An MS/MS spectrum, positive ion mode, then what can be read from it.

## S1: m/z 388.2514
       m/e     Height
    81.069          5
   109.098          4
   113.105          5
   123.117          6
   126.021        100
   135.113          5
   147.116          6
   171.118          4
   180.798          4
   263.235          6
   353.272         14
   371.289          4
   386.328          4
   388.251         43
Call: Tentatively the lipid FA 18:2 amide of taurine (C20H37NO4S, [M+H]+). Elutes at 7.6 min.

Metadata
Species: Mus musculus
Instrument: maXis
Preparation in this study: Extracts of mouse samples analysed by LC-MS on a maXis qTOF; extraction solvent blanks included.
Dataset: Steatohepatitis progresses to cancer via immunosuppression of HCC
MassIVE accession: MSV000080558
